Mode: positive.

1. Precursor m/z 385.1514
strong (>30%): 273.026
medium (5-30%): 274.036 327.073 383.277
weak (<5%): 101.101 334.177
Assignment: Likely 2-Ethylhexyl diphenyl phosphate, CCCCC(CC)COP(=O)(Oc1ccccc1)Oc1ccccc1 (C20H27O4P, [M+Na]+). Elutes at 6.9 min.
Annotated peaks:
  273.026 = C12H11NaO4P+ (C8H16 lost)
  327.073 = C16H17NaO4P+ (C4H10 lost)
Structure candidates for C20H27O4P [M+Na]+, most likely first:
  2-Ethylhexyl diphenyl phosphate, CCCCC(CC)COP(=O)(Oc1ccccc1)Oc1ccccc1, p=0.84
  something else, p=0.16

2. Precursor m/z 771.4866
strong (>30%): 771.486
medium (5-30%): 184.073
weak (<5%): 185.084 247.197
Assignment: Tentatively the lipid PS 34:5 (C40H68NO10P, [M+NH4]+). Elutes at 6.4 min.
Annotated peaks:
  184.073 = C5H15NO4P+
  771.486 = precursor

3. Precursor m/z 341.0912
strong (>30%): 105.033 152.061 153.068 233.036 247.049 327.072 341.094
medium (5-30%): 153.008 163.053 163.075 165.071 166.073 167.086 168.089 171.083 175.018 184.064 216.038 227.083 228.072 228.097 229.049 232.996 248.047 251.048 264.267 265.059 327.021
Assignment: Ion formula probably C19H18O4P+. Elutes at 6.2 min.

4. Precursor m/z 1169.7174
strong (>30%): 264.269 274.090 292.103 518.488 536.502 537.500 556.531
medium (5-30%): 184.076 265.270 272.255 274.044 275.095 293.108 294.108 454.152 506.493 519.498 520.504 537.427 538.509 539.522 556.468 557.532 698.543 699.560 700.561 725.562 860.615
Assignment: Ion formula probably C57H105N2O22+. Elutes at 7.1 min.
Annotated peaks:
  184.076 = C12H10NO+
  264.269 = C18H34N+
  274.090 = C11H16NO7+
  292.103 = C11H18NO8+
  506.493 = C33H64NO2+
  518.488 = C34H64NO2+
  698.543 = C36H76NO11+

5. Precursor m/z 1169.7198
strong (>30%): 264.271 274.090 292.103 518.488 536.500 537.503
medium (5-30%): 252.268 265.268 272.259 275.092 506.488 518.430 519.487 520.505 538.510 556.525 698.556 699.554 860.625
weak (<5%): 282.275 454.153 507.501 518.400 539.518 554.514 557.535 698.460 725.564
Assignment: Ion formula probably C57H105N2O22+. Elutes at 6.6 min.
Annotated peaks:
  252.268 = C17H34N+
  264.271 = C18H34N+
  272.259 = C16H34NO2+
  274.090 = C11H16NO7+
  292.103 = C11H18NO8+
  506.488 = C33H64NO2+
  518.488 = C34H64NO2+
  698.556 = C40H76NO8+
  860.625 = C43H90NO15+

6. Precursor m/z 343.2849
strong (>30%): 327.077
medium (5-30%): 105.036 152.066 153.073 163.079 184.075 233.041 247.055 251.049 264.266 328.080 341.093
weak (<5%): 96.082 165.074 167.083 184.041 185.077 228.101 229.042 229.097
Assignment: Ion formula probably C20H39O4+. A better scan would help confirm this. Much of the strong signal is not assigned to this ion. Elutes at 6.3 min.

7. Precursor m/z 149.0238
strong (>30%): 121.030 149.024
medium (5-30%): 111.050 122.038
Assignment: Composition C8H5O3+; not identified further. A better scan would help confirm this. Elutes at 6.3 min.
Annotated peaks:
  121.030 = C7H5O2+ (CO lost)
  149.024 = precursor

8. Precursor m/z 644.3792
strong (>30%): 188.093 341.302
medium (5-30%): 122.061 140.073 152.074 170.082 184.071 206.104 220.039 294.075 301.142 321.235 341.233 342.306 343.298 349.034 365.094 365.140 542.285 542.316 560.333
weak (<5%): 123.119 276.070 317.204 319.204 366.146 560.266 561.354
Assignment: Likely formula C29H58NO12P ([M+H]+, ion C29H59NO12P+). Elutes at 6.2 min.
Annotated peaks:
  122.061 = C7H8NO+
  170.082 = C8H12NO3+
  188.093 = C8H14NO4+
  276.070 = C10H14NO8+
  341.233 = C19H33O5+
  341.302 = C21H41O3+
  343.298 = C24H39O+
  542.285 = C27H45NO8P+ (C2H14O4 lost)
  560.333 = C28H51NO8P+ (CH8O4 lost)
Structure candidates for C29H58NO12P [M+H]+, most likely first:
  CCCCCCCCCCCCCCCCCC(=O)OCC(O)COP(=O)(O)OCCNCC1(O)OCC(O)C(O)C1O, p=0.32
  CCCCCCCCCCCCCCCCCC(=O)OC(CO)COP(=O)(O)OCCNCC1(O)OCC(O)C(O)C1O, p=0.17
  something else, p=0.51

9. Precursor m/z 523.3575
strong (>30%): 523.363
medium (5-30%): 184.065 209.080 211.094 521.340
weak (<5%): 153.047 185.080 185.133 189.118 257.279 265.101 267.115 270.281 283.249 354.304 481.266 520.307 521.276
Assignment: Composition C28H52NaO7+; not identified further. A better scan would help confirm this. Elutes at 7.7 min.

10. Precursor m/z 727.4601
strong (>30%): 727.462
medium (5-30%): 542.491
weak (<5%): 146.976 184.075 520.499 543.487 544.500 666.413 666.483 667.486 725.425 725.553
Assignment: Ion formula probably C37H68NaO12+. This ion alone may not settle the call. Elutes at 6.4 min.

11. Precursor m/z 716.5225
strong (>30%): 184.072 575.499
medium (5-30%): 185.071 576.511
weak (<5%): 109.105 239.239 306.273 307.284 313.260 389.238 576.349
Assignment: Composition C39H75NO8P+; not identified further. A better scan would help confirm this. Elutes at 7.7 min.
Annotated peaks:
  184.072 = C5H15NO4P+
  575.499 = C37H67O4+ (C2H8NO4P lost)
  576.511 = C33H71NO4P+ (C6H4O4 lost)

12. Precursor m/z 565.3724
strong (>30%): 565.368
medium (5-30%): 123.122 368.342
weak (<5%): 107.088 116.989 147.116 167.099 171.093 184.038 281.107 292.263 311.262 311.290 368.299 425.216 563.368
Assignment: Composition C30H54NaO8+; not identified further. This ion alone may not settle the call. Elutes at 6.7 min.

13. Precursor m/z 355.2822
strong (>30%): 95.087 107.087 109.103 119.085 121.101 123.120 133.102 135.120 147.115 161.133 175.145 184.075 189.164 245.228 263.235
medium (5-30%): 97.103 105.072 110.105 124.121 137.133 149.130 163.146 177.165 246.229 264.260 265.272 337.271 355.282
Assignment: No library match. No formula scored well. Mass differences fit H2O to 337.271. By mass alone: 137.133 C10H17+, 121.101 C9H13+. Elutes at 6.9 min.

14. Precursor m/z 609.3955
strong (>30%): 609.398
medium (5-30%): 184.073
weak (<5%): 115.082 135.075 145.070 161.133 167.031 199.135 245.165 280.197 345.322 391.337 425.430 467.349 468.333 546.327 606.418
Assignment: Ion formula probably C30H59NO9P+. What was isolated is the M+1 isotope of that ion. Elutes at 6.7 min.

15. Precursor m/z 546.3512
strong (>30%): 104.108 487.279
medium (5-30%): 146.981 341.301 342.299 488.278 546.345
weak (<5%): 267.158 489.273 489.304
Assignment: Tentatively the lipid LPC 18:0 (C26H54NO7P, [M+Na]+). Elutes at 6.4 min.
Annotated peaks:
  104.108 = C5H14NO+
  146.981 = C2H5NaO4P+
  341.301 = C21H41O3+
  342.299 = C20H40NO3+
  487.279 = C23H45NaO7P+ (C3H9N lost)
  488.278 = C22H44NNaO7P+ (C4H10 lost)

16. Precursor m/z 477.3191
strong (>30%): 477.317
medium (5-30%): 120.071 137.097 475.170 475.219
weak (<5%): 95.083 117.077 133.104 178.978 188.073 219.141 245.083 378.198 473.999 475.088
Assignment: Composition C26H46NaO6+; not identified further. A better scan would help confirm this. Elutes at 6.7 min.

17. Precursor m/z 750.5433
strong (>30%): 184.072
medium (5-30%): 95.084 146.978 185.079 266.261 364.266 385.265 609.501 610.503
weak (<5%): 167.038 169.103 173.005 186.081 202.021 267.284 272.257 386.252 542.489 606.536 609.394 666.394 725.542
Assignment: Ion formula probably C43H77NO7P+. Likely class: Glycerophospholipids. Elutes at 7.4 min.
Annotated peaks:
  95.084 = C7H11+
  184.072 = C5H15NO4P+
  185.079 = C9H13O4+
  609.501 = C37H70O4P+ (C6H7NO3 lost)

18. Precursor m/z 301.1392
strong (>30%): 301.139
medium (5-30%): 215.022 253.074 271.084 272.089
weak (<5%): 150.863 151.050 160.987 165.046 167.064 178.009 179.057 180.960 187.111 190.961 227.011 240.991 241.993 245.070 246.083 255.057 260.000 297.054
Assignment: Ion formula probably C16H22NaO4+. A better scan would help confirm this. Elutes at 6.3 min.

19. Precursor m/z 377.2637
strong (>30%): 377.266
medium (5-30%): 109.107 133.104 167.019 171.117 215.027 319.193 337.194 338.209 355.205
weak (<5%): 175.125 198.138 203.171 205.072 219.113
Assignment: Composition C21H38NaO4+; not identified further. This ion alone may not settle the call. Elutes at 6.8 min.

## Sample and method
Source given for the study: animalia
MS platform: maXis
Preparation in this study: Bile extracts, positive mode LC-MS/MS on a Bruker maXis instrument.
Method: positive mode LC-MS/MS, maXis
Material: bile
Study: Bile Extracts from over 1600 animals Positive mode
Keywords: Bile Acids, Animals, Bile Salts
